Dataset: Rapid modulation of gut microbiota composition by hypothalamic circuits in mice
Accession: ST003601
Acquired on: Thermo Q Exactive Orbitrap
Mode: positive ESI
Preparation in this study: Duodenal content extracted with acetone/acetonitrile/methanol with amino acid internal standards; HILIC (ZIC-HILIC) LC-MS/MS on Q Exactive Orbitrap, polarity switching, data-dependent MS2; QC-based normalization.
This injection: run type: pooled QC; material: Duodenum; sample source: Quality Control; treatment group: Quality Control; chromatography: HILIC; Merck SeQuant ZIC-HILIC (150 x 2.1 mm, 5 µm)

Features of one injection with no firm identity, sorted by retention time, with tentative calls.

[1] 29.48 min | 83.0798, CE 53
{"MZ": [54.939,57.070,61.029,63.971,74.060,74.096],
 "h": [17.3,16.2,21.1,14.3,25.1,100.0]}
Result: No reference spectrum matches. No confident formula. The spectrum may be mixed.

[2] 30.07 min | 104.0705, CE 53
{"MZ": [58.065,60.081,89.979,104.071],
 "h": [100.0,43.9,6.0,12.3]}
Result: Likely formula C4H9NO2 ([M+H]+, ion C4H10NO2+). Class: Carboxylic acids and derivatives. The spectrum may be mixed.
Assigned peaks: 58.065 = C3H8N+ (loss of CH2O2) | 60.081 = C3H10N+ (loss of CO2) | 104.071 = precursor
Candidates for C4H9NO2 [M+H]+, with the chance of each: Dimethylglycine, CN(C)CC(=O)O: 0.27 | N-Ethylglycine, CCNCC(=O)O: 0.05 | none of these: 0.68

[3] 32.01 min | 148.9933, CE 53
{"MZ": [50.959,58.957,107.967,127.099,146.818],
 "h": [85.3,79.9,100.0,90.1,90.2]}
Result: Reads as inorganic or metal-containing ion.

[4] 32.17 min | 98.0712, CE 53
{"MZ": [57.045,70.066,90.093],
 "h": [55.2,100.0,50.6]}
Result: The ion is C4H8N3+. The spectrum may be mixed.

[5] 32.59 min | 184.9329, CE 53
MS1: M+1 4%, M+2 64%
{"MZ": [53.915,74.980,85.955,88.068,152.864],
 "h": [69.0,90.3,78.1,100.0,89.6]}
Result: Reads as inorganic or metal-containing ion.
